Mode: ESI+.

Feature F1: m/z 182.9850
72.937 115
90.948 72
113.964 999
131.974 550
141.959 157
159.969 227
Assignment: Likely inorganic or metal-containing ion. Confidence 0.80. Retention time: 6.5 min.

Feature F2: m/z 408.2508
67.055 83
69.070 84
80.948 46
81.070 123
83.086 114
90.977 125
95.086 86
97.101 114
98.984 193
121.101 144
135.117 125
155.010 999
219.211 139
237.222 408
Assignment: Small ions: 135.117 C10H15+, 121.101 C9H13+, 97.101 C7H13+, 95.086 C7H11+, 83.086 C6H11+, 81.070 C6H9+, 69.070 C5H9+, 67.055 C5H7+. Formula candidates: C19H39NO6P+ (89% of fragment height). Retention time: 6.5 min.

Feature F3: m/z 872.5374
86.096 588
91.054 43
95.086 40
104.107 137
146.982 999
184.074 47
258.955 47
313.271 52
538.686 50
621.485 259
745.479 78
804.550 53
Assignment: Small ions: 104.107 C5H14NO+, 86.096 C5H12N+. Retention time: 6.5 min.

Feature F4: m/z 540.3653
86.097 143 C5H12N+
104.107 999 C5H14NO+
125.000 48 C2H6O4P+
184.073 322 C5H15NO4P+
540.367 57 C26H55NO8P+ (precursor)
Assignment: Likely formula C26H54NO8P ([M+H]+, ion C26H55NO8P+). Class: Glycerophospholipids. Confidence 0.94. Retention time: 6.4 min.

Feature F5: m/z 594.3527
86.096 163 C5H12N+
104.107 999 C5H14NO+
146.982 172 C2H5NaO4P+
535.279 278 C27H45NaO7P+ (C3H9N lost)
536.282 45
594.355 52 C30H54NNaO7P+ (precursor)
Assignment: A weak lead: LPC 22:4, C30H54NO7P, [M+Na]+. Confidence 0.62. Retention time: 6.5 min.

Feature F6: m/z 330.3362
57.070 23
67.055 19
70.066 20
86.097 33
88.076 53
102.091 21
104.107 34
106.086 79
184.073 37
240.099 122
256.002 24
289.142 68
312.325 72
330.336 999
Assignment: Precursor loses H2O to 312.325. Small ions: 106.086 C4H12NO2+, 104.107 C5H14NO+, 102.091 C5H12NO+, 88.076 C4H10NO+, 86.097 C5H12N+, 70.066 C4H8N+, 67.055 C5H7+, 57.070 C4H9+. Possible markers: 104.107 (choline), 70.066 (proline immonium). Retention time: 6.4 min.

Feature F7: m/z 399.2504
55.055 292 C4H7+
57.070 766 C4H9+
59.050 79 C3H7O+
83.086 343 C6H11+
85.029 72 C4H5O2+
98.984 157 H4O4P+
101.096 481 C6H13O+
125.000 61 C2H6O4P+
143.010 180 C2H8O5P+
199.073 999 C6H16O5P+
299.161 368 C12H28O6P+ (C6H12O lost)
399.251 62 C18H40O7P+ (precursor)
Assignment: Likely Tri(butoxyethyl)phosphate, CCCCOCCOP(=O)(OCCOCCCC)OCCOCCCC (C18H39O7P, [M+H]+). Class: Organic phosphoric acids and derivatives. Confidence 0.86. Retention time: 6.6 min.
Ranked candidates for C18H39O7P [M+H]+: Tri(butoxyethyl)phosphate, CCCCOCCOP(=O)(OCCOCCCC)OCCOCCCC (86%) | not listed (14%)

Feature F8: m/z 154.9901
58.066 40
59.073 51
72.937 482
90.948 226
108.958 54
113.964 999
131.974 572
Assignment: Likely inorganic or metal-containing ion. Confidence 0.80. Retention time: 6.5 min.

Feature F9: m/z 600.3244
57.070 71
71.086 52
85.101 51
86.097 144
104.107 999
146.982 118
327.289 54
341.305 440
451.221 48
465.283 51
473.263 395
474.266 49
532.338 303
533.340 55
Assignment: Small ions: 104.107 C5H14NO+, 86.097 C5H12N+, 85.101 C6H13+, 71.086 C5H11+, 57.070 C4H9+. Possible markers: 104.107 (choline). Retention time: 6.6 min.

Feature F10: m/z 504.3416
86.096 347 C5H12N+
104.107 999 C5H14NO+
146.982 94 C2H5NaO4P+
445.269 795 C21H43NaO6P+ (C3H9N lost)
446.272 105
504.343 279 C24H52NNaO6P+ (precursor)
Assignment: A weak lead: LPC O-16:0, C24H52NO6P, [M+Na]+. Confidence 0.64. Retention time: 6.4 min.

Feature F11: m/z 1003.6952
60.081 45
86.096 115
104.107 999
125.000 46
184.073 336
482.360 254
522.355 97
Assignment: Small ions: 104.107 C5H14NO+, 86.096 C5H12N+. Possible markers: 104.107 (choline). Retention time: 6.4 min.

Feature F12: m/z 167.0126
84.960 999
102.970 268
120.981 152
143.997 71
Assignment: Likely inorganic or metal-containing ion. Confidence 0.80. Retention time: 6.4 min.

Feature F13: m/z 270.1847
57.070 16 C4H9+
95.085 18 C7H11+ (C11H13NO lost)
109.101 16 C8H13+ (C10H11NO lost)
135.003 147
140.068 19
178.122 14 C11H16NO+ (C7H8 lost)
192.138 42 C12H18NO+ (C6H6 lost)
193.146 293 C12H19NO+•
194.149 13
228.138 58 C15H18NO+ (C3H6 lost)
241.146 46 C16H19NO+•
270.185 999 C18H24NO+ (precursor)
Assignment: Best ion formula, uncertain: C18H24NO+. This scan alone may not settle the call. Confidence 0.82. Retention time: 6.5 min.

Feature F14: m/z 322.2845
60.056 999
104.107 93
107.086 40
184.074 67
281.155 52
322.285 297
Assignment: Small ions: 104.107 C5H14NO+. Formula candidates: C19H36N3O+ (70% of fragment height). Retention time: 6.5 min.

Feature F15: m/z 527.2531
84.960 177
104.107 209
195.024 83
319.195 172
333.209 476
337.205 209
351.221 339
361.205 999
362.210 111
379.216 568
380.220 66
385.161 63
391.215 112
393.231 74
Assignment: Precursor loses C6H8O6 to 351.221. Small ions: 104.107 C5H14NO+. Possible markers: 104.107 (choline). Formula candidates: C24H39N4O7S+ (86% of fragment height). Retention time: 6.6 min.

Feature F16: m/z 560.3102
86.097 178 C5H12N+
104.107 999 C5H14NO+
501.238 116 C23H43KO7P+ (C3H9N lost)
560.315 60 C26H52KNO7P+ (precursor)
Assignment: Likely the lipid LPC 18:1 (C26H52NO7P, [M+K]+). Confidence 0.89. Retention time: 6.4 min.

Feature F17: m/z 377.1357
83.049 610 C5H7O+
119.049 999 C8H7O+
219.102 804 C13H15O3+ (C8H7NaO2 lost)
337.205 95
377.134 402 C21H22NaO5+ (precursor)
Assignment: Best ion formula, uncertain: C21H22NaO5+. Class: Benzene and substituted derivatives. Confidence 0.59. Retention time: 6.4 min.

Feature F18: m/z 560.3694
86.096 228 C5H12N+
104.107 999 C5H14NO+
125.000 41 C2H6O4P+
184.073 502 C5H15NO4P+
288.920 65
501.296 152 C26H46O7P+ (C3H9N lost)
560.374 43 C29H55NO7P+ (precursor)
Assignment: Likely formula C29H54NO7P ([M+H]+, ion C29H55NO7P+). Class: Glycerophospholipids. Confidence 0.70. Retention time: 6.6 min.

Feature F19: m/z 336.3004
57.045 114 C2H5N2+
74.071 999
303.232 85
336.300 426 C20H38N3O+ (precursor)
Assignment: Best ion formula, uncertain: C20H38N3O+. Confidence 0.67. Retention time: 6.6 min.

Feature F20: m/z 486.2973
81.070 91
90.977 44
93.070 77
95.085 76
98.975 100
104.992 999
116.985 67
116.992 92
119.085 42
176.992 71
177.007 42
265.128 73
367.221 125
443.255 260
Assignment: Small ions: 95.085 C7H11+, 93.070 C7H9+, 81.070 C6H9+. Retention time: 6.6 min.

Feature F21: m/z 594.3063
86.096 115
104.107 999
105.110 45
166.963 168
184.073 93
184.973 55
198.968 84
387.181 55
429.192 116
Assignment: Small ions: 104.107 C5H14NO+, 86.096 C5H12N+. Possible markers: 104.107 (choline). Retention time: 6.6 min.

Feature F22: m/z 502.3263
86.096 304 C5H12N+
90.977 89
104.107 707 C5H14NO+
146.982 131 C2H5NaO4P+
220.935 137
391.056 43
435.189 163
443.252 999 C21H41NaO6P+ (C3H9N lost)
444.257 72
502.327 238 C24H50NNaO6P+ (precursor)
Assignment: Likely formula C24H50NO6P ([M+Na]+, ion C24H50NNaO6P+). Class: Glycerophospholipids. Confidence 0.97. Retention time: 6.5 min.

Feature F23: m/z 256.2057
107.085 49 C8H11+ (C10H15N lost)
132.081 48 C9H10N+ (C9H16 lost)
135.117 66 C10H15+ (C8H11N lost)
140.068 40
172.112 36 C12H14N+ (C6H12 lost)
186.128 40 C13H16N+ (C5H10 lost)
212.143 35 C15H18N+ (C3H8 lost)
214.159 293 C15H20N+ (C3H6 lost)
226.158 38 C16H20N+ (C2H6 lost)
227.167 34 C16H21N+•
232.928 59
250.939 40
254.190 46
256.206 999 C18H26N+ (precursor)
Assignment: Best ion formula, uncertain: C18H26N+. Confidence 0.69. Retention time: 6.5 min.
Ranked candidates for C18H25N [M+H]+: 3,5-diethyl-1-phenyl-2-propyl-2H-pyridine, CCCC1C(CC)=CC(CC)=CN1c1ccccc1 (47%) | not listed (53%)

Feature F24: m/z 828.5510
57.070 81 C4H9+
67.055 57 C5H7+
71.086 57 C5H11+
81.070 89 C6H9+
86.097 697 C5H12N+
91.054 79 C7H7+
95.086 70 C7H11+
104.107 319 C5H14NO+
146.982 999 C2H5NaO4P+
184.073 76
485.264 62 C23H43NaO7P+
645.486 351
646.489 74
769.475 85 C43H71NaO8P+ (C3H9N lost)
Assignment: Likely formula C46H80NO8P ([M+Na]+, ion C46H80NNaO8P+). Class: Glycerophospholipids. Confidence 0.81. Retention time: 6.4 min.

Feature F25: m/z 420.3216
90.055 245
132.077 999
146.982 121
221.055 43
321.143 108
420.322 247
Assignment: Formula candidates: C24H42N3O3+ (62% of fragment height). The first would be C24H41N3O3 as [M+H]+. If C24H42N3O3+: fragments: 132.077 C4H10N3O2+, 90.055 C3H8NO2+. Retention time: 6.6 min.

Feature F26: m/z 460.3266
67.055 621 C5H7+
69.034 517 C4H5O+
81.034 760 C5H5O+
81.070 999 C6H9+
85.028 477 C4H5O2+
95.086 916 C7H11+
97.028 507 C5H5O2+
109.028 464 C6H5O2+
109.101 557 C8H13+
127.039 505 C6H7O3+
263.237 548 C18H31O+ (C6H15NO6 lost)
371.258 578 C24H35O3+ (H11NO4 lost)
389.269 530 C24H37O4+ (H9NO3 lost)
407.279 605 C24H39O5+ (2 H2O + NH3 lost)
Assignment: A weak lead: FA 18:2 ester of glucose, C24H42O7, [M+NH4]+. Confidence 0.51. Retention time: 6.6 min.

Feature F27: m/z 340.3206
57.070 73 C4H9+
69.070 70 C5H9+
71.086 52 C5H11+
81.070 60 C6H9+
83.086 65 C6H11+
95.086 47 C7H11+
109.101 42 C8H13+
281.247 999 C18H33O2+ (C3H9N lost)
282.250 100
340.322 353 C21H42NO2+ (precursor)
Assignment: Likely the lipid FA 16:1 ester of choline (C21H42NO2, [M]+). Confidence 0.74. Retention time: 6.6 min.

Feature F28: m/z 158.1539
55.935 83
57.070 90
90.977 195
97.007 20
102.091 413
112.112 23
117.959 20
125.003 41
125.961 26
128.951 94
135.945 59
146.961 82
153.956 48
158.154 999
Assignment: Likely formula C9H19NO ([M+H]+, ion C9H20NO+). Retention time: 6.5 min.

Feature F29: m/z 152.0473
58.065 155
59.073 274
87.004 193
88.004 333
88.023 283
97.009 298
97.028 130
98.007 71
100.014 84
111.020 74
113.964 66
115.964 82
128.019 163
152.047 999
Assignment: Small ions: 97.028 C5H5O2+, 58.065 C3H8N+. Retention time: 6.4 min.
